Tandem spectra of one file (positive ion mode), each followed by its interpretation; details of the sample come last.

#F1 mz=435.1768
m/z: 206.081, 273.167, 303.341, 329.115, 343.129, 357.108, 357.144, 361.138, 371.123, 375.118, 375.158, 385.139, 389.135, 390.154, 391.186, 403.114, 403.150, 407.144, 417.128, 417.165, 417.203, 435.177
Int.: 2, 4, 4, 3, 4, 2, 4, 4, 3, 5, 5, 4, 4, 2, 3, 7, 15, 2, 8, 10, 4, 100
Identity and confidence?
Precursor loses CH4O to 403.150, C2H6O to 389.135, C2H4O2 to 375.158. Retention 5.7 min.

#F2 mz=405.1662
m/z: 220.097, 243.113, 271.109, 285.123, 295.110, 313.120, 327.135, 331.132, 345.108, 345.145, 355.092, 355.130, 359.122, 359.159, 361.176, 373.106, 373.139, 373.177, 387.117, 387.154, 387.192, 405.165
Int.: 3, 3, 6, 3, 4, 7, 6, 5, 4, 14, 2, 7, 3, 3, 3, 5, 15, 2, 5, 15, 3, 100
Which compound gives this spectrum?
Ion formula probably C20H25N2O7+. Retention 5.9 min.
Peaks:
- 220.097: C12H14NO3+
- 243.113: C14H15N2O2+
- 271.109: C15H15N2O3+
- 285.123: C16H17N2O3+
- 313.120: C17H17N2O4+ (loss of C3H8O3)
- 327.135: C18H19N2O4+ (loss of C2H6O3)
- 345.108: C17H17N2O6+ (loss of C3H8O)
- 345.145: C18H21N2O5+ (loss of C2H4O2)
- 355.130: C19H19N2O5+ (loss of CH6O2)
- 361.176: C19H25N2O5+ (loss of CO2)
- 373.139: C19H21N2O6+ (loss of CH4O)
- 387.154: C20H23N2O6+ (loss of H2O)
- 405.165: C20H25N2O7+ (precursor)

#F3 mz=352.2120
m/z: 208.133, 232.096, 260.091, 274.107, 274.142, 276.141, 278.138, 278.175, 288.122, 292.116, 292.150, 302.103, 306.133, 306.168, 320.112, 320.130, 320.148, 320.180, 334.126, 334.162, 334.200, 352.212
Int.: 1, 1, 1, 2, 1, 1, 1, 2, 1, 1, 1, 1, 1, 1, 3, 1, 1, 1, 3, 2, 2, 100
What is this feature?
Ion formula probably C19H30NO5+. Another ion of the same compound would help confirm this. Retention 5.4 min.

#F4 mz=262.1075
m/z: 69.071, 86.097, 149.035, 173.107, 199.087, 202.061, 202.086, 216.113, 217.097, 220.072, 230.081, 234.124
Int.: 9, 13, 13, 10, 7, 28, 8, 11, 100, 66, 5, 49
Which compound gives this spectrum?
By mass alone: 86.097 C5H12N+, 69.071 C5H9+. Retention 5.7 min.

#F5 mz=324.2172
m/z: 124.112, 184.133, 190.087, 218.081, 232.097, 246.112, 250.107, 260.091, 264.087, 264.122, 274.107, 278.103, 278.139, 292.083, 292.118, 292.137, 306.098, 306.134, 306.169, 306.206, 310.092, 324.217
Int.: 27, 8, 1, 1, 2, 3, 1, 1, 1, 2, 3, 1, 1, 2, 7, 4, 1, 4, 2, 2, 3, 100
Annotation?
Likely formula C18H29NO4 ([M+H]+, ion C18H30NO4+). Retention 5.8 min.
Peaks:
- 124.112: C8H14N+
- 184.133: C10H18NO2+
- 306.206: C18H28NO3+ (loss of H2O)
- 324.217: C18H30NO4+ (precursor)

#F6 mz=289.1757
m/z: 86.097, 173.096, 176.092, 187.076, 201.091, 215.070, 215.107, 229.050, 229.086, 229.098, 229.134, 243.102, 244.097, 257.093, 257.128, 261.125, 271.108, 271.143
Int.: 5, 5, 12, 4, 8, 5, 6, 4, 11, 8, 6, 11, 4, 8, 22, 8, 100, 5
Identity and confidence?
Ion formula probably C13H25N2O5+. This spectrum alone may not be enough to confirm it. Retention 5.5 min.

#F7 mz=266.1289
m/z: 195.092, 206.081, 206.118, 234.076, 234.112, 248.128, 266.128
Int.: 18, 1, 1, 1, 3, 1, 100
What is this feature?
Tentative formulas, best first: C16H16N3O+ 0.15. Retention 5.8 min.

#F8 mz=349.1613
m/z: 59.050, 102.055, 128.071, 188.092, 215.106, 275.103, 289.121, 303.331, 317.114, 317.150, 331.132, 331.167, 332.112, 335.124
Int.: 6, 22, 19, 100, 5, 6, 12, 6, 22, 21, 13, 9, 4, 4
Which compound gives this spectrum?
Tentative formulas, best first: C14H25N2O8+ 0.08. By mass alone: 128.071 C6H10NO2+, 102.055 C4H8NO2+, 59.050 C3H7O+. Retention 5.9 min.

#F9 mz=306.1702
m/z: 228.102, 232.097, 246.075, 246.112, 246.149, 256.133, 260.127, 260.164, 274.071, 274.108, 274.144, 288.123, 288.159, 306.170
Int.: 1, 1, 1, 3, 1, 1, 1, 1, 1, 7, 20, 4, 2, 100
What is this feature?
Ion formula probably C17H24NO4+. A better scan would help confirm this. Retention 5.5 min.
Peaks:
- 228.102: C14H14NO2+ (loss of C3H10O2)
- 232.097: C13H14NO3+ (loss of C4H10O)
- 246.112: C14H16NO3+ (loss of C3H8O)
- 246.149: C15H20NO2+ (loss of C2H4O2)
- 256.133: C16H18NO2+ (loss of CH6O2)
- 274.144: C16H20NO3+ (loss of CH4O)
- 306.170: C17H24NO4+ (precursor)

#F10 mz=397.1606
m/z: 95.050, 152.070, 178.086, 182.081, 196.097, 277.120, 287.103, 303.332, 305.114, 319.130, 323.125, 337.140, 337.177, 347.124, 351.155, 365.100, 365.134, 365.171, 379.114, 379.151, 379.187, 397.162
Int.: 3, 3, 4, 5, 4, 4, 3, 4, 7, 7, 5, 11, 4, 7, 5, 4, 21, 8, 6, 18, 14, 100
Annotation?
Ion formula probably C18H25N2O8+. Retention 5.6 min.
Peaks:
- 95.050: C6H7O+
- 152.070: C8H10NO2+
- 178.086: C10H12NO2+
- 182.081: C9H12NO3+
- 196.097: C10H14NO3+
- 277.120: C14H17N2O4+
- 287.103: C15H15N2O4+
- 305.114: C15H17N2O5+ (loss of C3H8O3)
- 319.130: C16H19N2O5+ (loss of C2H6O3)
- 323.125: C15H19N2O6+ (loss of C3H6O2)
- 337.140: C16H21N2O6+ (loss of C2H4O2)
- 347.124: C17H19N2O6+ (loss of CH6O2)
- 351.155: C17H23N2O6+ (loss of CH2O2)
- 365.134: C17H21N2O7+ (loss of CH4O)
- 379.151: C18H23N2O7+ (loss of H2O)
- 397.162: C18H25N2O8+ (precursor)

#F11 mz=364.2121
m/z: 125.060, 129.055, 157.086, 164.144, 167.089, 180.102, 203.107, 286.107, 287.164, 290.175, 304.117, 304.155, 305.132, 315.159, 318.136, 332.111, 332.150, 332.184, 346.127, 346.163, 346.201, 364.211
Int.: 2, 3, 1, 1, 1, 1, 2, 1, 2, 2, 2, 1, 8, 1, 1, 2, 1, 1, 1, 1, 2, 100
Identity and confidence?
Ion formula probably C20H30NO5+. Retention 5.9 min.

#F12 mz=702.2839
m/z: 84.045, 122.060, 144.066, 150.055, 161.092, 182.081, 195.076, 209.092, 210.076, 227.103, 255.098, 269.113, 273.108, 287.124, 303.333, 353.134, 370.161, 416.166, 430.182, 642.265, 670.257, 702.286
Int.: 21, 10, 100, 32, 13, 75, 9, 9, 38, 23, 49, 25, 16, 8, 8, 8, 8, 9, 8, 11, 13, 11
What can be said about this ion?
Ion formula probably C29H44N5O15+. Retention 5.8 min.
Peaks:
- 84.045: C4H6NO+
- 122.060: C7H8NO+
- 144.066: C6H10NO3+
- 150.055: C8H8NO2+
- 161.092: C6H13N2O3+
- 182.081: C9H12NO3+
- 195.076: C9H11N2O3+
- 209.092: C10H13N2O3+
- 210.076: C10H12NO4+
- 227.103: C10H15N2O4+
- 255.098: C11H15N2O5+
- 269.113: C12H17N2O5+
- 273.108: C11H17N2O6+
- 287.124: C12H19N2O6+
- 370.161: C16H24N3O7+
- 416.166: C17H26N3O9+
- 430.182: C18H28N3O9+
- 670.257: C28H40N5O14+ (loss of CH4O)
- 702.286: C29H44N5O15+ (precursor)

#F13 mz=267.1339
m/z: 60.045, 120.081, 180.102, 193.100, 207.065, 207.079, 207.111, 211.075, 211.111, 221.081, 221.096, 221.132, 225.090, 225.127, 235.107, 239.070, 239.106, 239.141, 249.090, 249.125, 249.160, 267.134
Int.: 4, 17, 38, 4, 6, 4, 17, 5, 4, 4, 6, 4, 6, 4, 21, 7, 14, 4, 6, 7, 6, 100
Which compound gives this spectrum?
Likely formula C13H18N2O4 ([M+H]+, ion C13H19N2O4+). Retention 5.5 min.

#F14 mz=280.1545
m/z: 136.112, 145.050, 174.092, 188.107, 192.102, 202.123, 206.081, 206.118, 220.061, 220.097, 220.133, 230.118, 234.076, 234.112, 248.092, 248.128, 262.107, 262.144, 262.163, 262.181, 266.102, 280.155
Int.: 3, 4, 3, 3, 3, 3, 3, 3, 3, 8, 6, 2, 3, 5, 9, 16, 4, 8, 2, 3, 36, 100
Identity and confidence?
The ion is C15H22NO4+. Retention 5.9 min.

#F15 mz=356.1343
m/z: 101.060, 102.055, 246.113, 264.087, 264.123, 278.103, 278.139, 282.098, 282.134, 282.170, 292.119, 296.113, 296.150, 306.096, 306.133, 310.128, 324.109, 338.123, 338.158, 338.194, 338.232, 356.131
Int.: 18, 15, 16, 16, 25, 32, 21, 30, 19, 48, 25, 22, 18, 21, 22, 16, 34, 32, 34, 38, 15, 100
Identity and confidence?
Likely formula C16H21NO8 ([M+H]+, ion C16H22NO8+). Retention 5.8 min.
Peaks:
- 101.060: C5H9O2+
- 102.055: C4H8NO2+
- 246.113: C14H16NO3+
- 264.087: C13H14NO5+ (loss of C3H8O3)
- 264.123: C14H18NO4+ (loss of C2H4O4)
- 278.103: C14H16NO5+ (loss of C2H6O3)
- 278.139: C15H20NO4+ (loss of CH2O4)
- 282.098: C13H16NO6+ (loss of C3H6O2)
- 282.134: C14H20NO5+ (loss of C2H2O3)
- 292.119: C15H18NO5+ (loss of CH2O2 + H2O)
- 296.113: C14H18NO6+ (loss of C2H4O2)
- 310.128: C15H20NO6+ (loss of CH2O2)
- 324.109: C15H18NO7+ (loss of CH4O)
- 356.131: C16H22NO8+ (precursor)

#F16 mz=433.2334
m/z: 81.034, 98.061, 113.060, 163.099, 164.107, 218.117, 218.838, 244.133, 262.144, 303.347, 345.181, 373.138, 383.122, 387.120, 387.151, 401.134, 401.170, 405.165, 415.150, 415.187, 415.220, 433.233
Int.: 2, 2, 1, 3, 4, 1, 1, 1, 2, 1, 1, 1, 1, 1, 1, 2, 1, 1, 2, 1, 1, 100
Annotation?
Tentative formulas, best first: C23H33N2O6+ 0.56. The first would be C23H32N2O6 as [M+H]+. Under C23H33N2O6+: assigned ions: 345.181 C19H25N2O4+, 262.144 C15H20NO3+, 244.133 C15H18NO2+, 218.117 C13H16NO2+, 164.107 C10H14NO+, 113.060 C6H9O2+, 98.061 C5H8NO+, 81.034 C5H5O+. Retention 5.5 min.

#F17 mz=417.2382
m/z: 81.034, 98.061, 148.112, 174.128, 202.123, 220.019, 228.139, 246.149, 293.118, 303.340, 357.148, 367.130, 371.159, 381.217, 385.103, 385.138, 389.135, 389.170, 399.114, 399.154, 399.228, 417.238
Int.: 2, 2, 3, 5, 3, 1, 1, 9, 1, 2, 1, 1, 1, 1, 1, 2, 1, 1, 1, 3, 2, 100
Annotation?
Likely formula C23H32N2O5 ([M+H]+, ion C23H33N2O5+). Retention 5.7 min.
Peaks:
- 81.034: C5H5O+
- 98.061: C5H8NO+
- 148.112: C10H14N+
- 174.128: C12H16N+
- 202.123: C13H16NO+
- 228.139: C15H18NO+
- 246.149: C15H20NO2+
- 381.217: C23H29N2O3+ (loss of 2 H2O)
- 399.228: C23H31N2O4+ (loss of H2O)
- 417.238: C23H33N2O5+ (precursor)

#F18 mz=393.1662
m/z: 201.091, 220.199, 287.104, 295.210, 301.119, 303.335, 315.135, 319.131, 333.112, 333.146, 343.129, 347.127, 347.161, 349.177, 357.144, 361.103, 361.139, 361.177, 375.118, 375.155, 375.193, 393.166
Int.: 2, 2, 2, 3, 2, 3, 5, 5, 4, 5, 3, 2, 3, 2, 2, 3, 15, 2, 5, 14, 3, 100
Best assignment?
Ion formula probably C19H25N2O7+. Retention 5.7 min.
Peaks:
- 201.091: C13H13O2+
- 287.104: C15H15N2O4+
- 301.119: C16H17N2O4+ (loss of C3H8O3)
- 315.135: C17H19N2O4+ (loss of C2H6O3)
- 319.131: C16H19N2O5+ (loss of C3H6O2)
- 333.146: C17H21N2O5+ (loss of C2H4O2)
- 343.129: C18H19N2O5+ (loss of CH6O2)
- 347.161: C18H23N2O5+ (loss of CH2O2)
- 349.177: C18H25N2O5+ (loss of CO2)
- 357.144: C19H21N2O5+ (loss of 2 H2O)
- 361.139: C18H21N2O6+ (loss of CH4O)
- 375.155: C19H23N2O6+ (loss of H2O)
- 393.166: C19H25N2O7+ (precursor)

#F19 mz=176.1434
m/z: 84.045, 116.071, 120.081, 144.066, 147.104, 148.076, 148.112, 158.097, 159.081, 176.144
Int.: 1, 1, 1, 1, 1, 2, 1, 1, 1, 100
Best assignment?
Precursor loses C2H4 to 148.112, C4H8 to 120.081. By mass alone: 148.112 C10H14N+, 120.081 C8H10N+. Commonly read as 120.081 (phenylalanine immonium), though other structures fit. Retention 5.4 min.

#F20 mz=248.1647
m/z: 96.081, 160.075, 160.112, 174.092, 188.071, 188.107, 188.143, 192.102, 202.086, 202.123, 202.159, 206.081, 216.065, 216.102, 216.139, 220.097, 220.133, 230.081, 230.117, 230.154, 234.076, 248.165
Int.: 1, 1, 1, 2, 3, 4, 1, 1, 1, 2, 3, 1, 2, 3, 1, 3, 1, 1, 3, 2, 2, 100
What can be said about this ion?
Ion formula probably C15H22NO2+. Retention 5.7 min.
Peaks:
- 96.081: C6H10N+
- 160.075: C10H10NO+ (loss of C5H12O)
- 160.112: C11H14N+ (loss of C4H8O2)
- 174.092: C11H12NO+ (loss of C4H10O)
- 188.107: C12H14NO+ (loss of C3H8O)
- 188.143: C13H18N+ (loss of C2H4O2)
- 192.102: C11H14NO2+ (loss of C4H8)
- 202.123: C13H16NO+ (loss of C2H6O)
- 202.159: C14H20N+ (loss of CH2O2)
- 216.139: C14H18NO+ (loss of CH4O)
- 220.133: C13H18NO2+ (loss of C2H4)
- 230.154: C15H20NO+ (loss of H2O)
- 248.165: C15H22NO2+ (precursor)

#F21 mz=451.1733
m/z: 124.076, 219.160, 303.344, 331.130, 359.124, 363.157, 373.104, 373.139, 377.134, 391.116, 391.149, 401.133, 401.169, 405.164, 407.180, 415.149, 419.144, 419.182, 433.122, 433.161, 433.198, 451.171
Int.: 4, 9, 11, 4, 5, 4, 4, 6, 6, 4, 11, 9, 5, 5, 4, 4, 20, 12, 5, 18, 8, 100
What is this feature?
By mass alone: 124.076 C7H10NO+. Retention 5.9 min.

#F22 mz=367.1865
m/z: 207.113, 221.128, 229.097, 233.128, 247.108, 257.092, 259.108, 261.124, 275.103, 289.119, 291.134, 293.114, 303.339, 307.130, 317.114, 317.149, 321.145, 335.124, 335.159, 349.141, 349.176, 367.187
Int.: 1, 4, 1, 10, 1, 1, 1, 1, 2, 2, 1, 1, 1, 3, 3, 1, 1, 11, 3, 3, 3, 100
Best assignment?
Ion formula probably C18H27N2O6+. Retention 5.7 min.

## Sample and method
Listed for the study as a whole: Synechococcus, environmental samples
MS platform: Orbitrap QExactive HF
Preparation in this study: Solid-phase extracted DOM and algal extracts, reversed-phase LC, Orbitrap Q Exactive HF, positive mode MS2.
Material: mixture of algal extract and marine DOM
Study: DOM Interlab-LCMS 2021 - lab15
Accession: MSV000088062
